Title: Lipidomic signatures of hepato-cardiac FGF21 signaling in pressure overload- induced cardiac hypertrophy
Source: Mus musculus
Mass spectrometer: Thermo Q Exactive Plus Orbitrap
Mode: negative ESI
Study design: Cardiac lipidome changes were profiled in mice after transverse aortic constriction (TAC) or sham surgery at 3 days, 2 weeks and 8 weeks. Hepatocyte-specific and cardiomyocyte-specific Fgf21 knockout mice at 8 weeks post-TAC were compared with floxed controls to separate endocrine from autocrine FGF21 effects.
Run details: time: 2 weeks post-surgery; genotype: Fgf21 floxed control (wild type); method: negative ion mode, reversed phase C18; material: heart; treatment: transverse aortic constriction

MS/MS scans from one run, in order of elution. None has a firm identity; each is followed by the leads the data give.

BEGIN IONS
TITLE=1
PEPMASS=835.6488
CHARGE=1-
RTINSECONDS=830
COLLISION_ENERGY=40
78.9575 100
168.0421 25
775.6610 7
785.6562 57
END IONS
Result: Tentative composition C46H93ClN2O6P-. Some main peaks are unassigned, so the spectrum may be mixed.

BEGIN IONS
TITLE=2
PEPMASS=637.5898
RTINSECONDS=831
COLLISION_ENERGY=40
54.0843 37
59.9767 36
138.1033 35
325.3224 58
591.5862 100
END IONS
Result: Tentative composition C39H77N2O4-.

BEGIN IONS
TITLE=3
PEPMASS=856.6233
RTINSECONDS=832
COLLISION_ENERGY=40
62.0491 7
68.0215 6
78.9576 39
129.8837 6
140.0106 9
283.2426 29 C21H31-
327.2332 100 C22H31O2-
546.3909 26 C29H57NO6P-
856.6267 47 C51H87NO7P- precursor
END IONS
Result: Tentatively the lipid PE O-46:8 (C51H88NO7P, [M-H]-).

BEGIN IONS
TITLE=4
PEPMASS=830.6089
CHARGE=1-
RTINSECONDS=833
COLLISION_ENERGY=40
59.0123 8
78.9575 37
115.9192 11
140.0105 9
279.2324 5 C18H31O2-
283.2433 30 C21H31-
323.3314 6 C22H43O-
327.2334 100 C22H31O2-
520.3781 18
830.6072 45 C49H85NO7P- precursor
END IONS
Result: Tentatively the lipid PE O-44:7 (C49H86NO7P, [M-H]-).

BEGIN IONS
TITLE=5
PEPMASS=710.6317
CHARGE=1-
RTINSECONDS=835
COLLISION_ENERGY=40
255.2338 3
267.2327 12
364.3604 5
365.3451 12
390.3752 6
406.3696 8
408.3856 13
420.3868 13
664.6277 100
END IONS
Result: Ion formula C43H84NO6-; adduct and structure open. This scan alone may not settle the call.

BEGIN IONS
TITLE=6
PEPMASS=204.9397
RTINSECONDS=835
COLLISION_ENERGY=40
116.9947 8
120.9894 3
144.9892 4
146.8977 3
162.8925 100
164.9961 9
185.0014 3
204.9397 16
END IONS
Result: Likely inorganic or metal-containing ion.

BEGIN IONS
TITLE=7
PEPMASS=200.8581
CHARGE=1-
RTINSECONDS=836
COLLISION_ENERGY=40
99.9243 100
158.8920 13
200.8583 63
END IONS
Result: Likely inorganic or metal-containing ion.

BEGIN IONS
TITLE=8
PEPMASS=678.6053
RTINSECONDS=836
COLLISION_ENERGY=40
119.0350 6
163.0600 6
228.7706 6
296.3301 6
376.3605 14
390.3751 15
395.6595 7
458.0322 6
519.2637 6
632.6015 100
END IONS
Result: Ion formula C42H80NO5-; adduct and structure open. This scan alone may not settle the call.

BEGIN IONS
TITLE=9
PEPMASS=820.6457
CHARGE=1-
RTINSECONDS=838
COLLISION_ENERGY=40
78.9575 13
84.0060 4
113.0318 4
255.2332 100 C16H31O2-
283.2656 5
616.6066 4
642.0521 4
670.7014 4
760.6255 59
END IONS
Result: Tentatively the lipid PC O-36:0 (C44H90NO7P, [M+HCOO]-).

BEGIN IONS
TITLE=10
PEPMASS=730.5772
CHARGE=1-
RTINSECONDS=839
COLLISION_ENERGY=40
78.9575 22
140.0111 5 C2H7NO4P-
255.2332 100 C16H31O2-
283.2643 97 C18H35O2-
311.2967 11
464.3150 7 C23H47NO6P-
492.3478 4
496.4187 3
730.5777 52 C41H81NO7P- precursor
END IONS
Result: C41H81NO7P-; most likely C41H82NO7P as [M-H]-. No structure assigned. Likely class: Glycerophospholipids.

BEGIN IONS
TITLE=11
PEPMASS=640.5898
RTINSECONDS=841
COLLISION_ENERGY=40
94.0435 9
124.9599 9
190.8633 11
336.3296 29
340.9191 11
405.0347 10
594.5834 100 C38H76NO3- loss of CH2O2
END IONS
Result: Tentative composition C39H78NO5-.

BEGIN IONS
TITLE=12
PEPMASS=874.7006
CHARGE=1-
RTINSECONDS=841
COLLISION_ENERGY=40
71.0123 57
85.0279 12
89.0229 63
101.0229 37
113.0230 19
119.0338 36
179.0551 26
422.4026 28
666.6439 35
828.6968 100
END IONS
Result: Ion formula C49H96NO11-; adduct and structure open. This scan alone may not settle the call.

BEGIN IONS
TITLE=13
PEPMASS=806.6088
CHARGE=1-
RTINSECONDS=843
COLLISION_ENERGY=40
78.9575 24
115.9194 7
140.0103 4
162.8925 4
184.0671 4
255.2348 6
259.2427 8 C19H31-
303.2331 100 C20H31O2-
520.3800 10
806.6100 28 C47H85NO7P- precursor
END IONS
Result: C47H85NO7P-; most likely C47H86NO7P as [M-H]-. No structure assigned. Likely class: Glycerophospholipids. This scan alone may not settle the call.

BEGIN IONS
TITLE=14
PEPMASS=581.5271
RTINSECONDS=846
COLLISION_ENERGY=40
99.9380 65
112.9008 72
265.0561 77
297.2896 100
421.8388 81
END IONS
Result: Tentative composition C35H69N2O4-. Some main peaks are unassigned, so the spectrum may be mixed.

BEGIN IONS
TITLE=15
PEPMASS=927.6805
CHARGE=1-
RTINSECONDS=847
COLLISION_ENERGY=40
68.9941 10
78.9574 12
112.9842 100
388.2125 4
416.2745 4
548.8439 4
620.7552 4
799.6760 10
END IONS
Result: Ion formula C49H97N2NaO10P-; adduct and structure open. Another ion of the same compound would help confirm this.

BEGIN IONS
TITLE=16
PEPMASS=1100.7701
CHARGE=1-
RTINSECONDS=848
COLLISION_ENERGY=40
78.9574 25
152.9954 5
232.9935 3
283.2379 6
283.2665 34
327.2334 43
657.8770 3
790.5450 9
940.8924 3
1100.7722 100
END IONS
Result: Tentative composition C67H107NO9P-.

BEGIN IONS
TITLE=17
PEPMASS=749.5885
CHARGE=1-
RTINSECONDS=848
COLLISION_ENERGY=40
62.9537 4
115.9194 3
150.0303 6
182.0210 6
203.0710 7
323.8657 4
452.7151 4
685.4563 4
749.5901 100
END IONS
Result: Tentatively 4-hydroxy-3-all-trans-nonaprenylbenzoic acid, CC(C)=CCCC(C)=CCCC(C)=CCCC(C)=CCCC(C)=CCCC(C)=CCCC(C)=CCCC(C)=CCCC(C)=CCc1cc(C(=O)O)ccc1O (C52H78O3, [M-H]-).

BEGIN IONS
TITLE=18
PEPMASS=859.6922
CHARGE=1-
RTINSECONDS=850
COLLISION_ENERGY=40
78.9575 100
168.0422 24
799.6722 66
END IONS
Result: Ion formula C48H96N2O8P-; adduct and structure open. Some main peaks are unassigned, so the spectrum may be mixed.

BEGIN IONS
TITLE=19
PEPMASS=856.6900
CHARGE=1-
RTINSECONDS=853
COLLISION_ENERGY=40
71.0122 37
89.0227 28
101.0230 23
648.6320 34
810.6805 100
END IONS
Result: [M+HCOO]- of HexCer 42:1;O2, C48H93NO8.

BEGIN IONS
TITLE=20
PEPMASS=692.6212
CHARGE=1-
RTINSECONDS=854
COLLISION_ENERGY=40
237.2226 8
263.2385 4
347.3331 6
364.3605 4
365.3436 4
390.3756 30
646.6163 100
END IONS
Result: Ion formula C43H82NO5-; adduct and structure open.

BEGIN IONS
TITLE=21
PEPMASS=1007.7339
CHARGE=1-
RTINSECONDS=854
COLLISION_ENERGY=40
78.9574 8
89.9240 6
90.9321 53
146.9220 4
192.9285 18
255.2330 23 C16H31O2-
279.2329 100 C18H31O2-
415.2260 4 C21H36O6P-
745.5037 4 C40H74O10P-
1007.7319 58 C58H104O11P- precursor
END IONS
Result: C58H104O11P-; most likely C58H105O11P as [M-H]-. No structure assigned.
Chance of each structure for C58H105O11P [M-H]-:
- CCCCCC=CCC=CCCCCCCCC(=O)OC(CO)COP(=O)(O)OCC(COC(=O)CCCCCCCCCCCCCCC)OC(=O)CCCCCCCC=CCC=CCCCCC: 21%
- CCCCCC=CCC=CCCCCCCCC(=O)OCC(COP(=O)(O)OCC(CO)OC(=O)CCCCCCCCCCCCCCC)OC(=O)CCCCCCCC=CCC=CCCCCC: 21%
- CCCCCC=CCC=CCCCCCCCCCC(=O)OC(COC(=O)CCCCCCCCCCCCC)COP(=O)(O)OCC(CO)OC(=O)CCCCCCCC=CCC=CCCCCC: 4%
- CCCCCC=CCC=CCCCCCCCC(=O)OCC(COP(=O)(O)OCC(O)COC(=O)CCCCCCCCCCCCCCC)OC(=O)CCCCCCCC=CCC=CCCCCC (in silico): 3%
- something else: 51%

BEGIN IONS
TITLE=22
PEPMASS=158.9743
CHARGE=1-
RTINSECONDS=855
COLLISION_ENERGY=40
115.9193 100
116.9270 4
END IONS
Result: Likely inorganic or metal-containing ion.

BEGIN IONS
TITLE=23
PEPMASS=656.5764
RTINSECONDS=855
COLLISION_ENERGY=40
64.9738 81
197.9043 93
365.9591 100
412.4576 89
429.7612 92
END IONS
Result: Likely inorganic or metal-containing ion.

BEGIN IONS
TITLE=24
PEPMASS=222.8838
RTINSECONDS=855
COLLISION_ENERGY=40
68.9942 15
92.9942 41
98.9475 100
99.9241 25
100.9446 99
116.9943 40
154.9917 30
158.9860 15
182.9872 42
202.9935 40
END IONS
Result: Likely inorganic or metal-containing ion.

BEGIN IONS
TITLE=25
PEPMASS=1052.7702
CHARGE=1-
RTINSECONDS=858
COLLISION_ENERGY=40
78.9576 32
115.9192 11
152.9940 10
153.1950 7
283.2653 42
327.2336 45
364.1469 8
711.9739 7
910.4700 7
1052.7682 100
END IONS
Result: C63H107NO9P-; most likely C63H108NO9P as [M-H]-. No structure assigned.

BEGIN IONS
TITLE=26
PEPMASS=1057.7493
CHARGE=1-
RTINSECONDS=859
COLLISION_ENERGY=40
78.9574 13
152.9940 6
255.2323 45 C16H31O2-
281.2481 100 C18H33O2-
283.2416 8
327.2340 41
426.9085 5
494.7800 5
630.3566 6
1057.7467 98 C62H106O11P- precursor
END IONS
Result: C62H106O11P-; most likely C62H107O11P as [M-H]-. No structure assigned.
Chance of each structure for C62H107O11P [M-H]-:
- CCC=CCC=CCC=CCC=CCC=CCC=CCCC(=O)OC(COC(=O)CCCCCCCC=CCCCCCCCC)COP(=O)(O)OCC(CO)OC(=O)CCCCCCCCCCCCCCC: 23%
- CCC=CCC=CCC=CCC=CCC=CCC=CCCC(=O)OC(COC(=O)CCCCCCCCCCCCCCC)COP(=O)(O)OCC(CO)OC(=O)CCCCCCCC=CCCCCCCCC: 19%
- CCC=CCC=CCC=CCC=CCC=CCC=CCCC(=O)OCC(COP(=O)(O)OCC(CO)OC(=O)CCCCCCCCCCCCCCC)OC(=O)CCCCCCCC=CCCCCCCCC: 5%
- something else: 53%

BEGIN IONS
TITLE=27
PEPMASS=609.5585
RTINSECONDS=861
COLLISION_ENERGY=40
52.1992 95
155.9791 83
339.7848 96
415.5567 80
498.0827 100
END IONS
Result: Tentative composition C37H73N2O4-. This scan alone may not settle the call. Some main peaks are unassigned, so the spectrum may be mixed.

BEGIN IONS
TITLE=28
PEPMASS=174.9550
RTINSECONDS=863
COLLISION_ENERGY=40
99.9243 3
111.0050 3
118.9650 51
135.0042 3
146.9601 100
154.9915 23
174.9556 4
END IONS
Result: Likely inorganic or metal-containing ion.

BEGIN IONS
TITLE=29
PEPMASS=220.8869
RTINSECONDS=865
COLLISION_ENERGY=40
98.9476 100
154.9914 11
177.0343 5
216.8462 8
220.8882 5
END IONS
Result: Likely inorganic or metal-containing ion. The spectrum may be mixed.

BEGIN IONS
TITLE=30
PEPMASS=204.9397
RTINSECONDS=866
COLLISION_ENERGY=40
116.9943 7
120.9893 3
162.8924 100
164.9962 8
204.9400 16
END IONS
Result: Likely inorganic or metal-containing ion.

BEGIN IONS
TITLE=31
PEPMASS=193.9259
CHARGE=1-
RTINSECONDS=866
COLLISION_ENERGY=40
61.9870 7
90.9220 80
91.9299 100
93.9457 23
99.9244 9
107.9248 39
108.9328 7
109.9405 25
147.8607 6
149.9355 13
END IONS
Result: Likely inorganic or metal-containing ion.

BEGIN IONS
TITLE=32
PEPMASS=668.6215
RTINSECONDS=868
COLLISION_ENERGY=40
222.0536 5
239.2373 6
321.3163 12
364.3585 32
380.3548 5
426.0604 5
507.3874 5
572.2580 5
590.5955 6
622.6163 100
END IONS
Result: Ion formula C41H82NO5-; adduct and structure open.

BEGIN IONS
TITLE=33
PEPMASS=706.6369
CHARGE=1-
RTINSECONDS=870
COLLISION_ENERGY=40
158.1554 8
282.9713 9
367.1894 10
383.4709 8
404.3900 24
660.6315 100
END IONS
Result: Ion formula C44H84NO5-; adduct and structure open.

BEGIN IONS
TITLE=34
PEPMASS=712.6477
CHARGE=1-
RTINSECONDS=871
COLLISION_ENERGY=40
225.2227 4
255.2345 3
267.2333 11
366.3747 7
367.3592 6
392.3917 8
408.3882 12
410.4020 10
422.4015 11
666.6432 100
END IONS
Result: Tentative composition C43H86NO6-. The call may need more than this one scan.
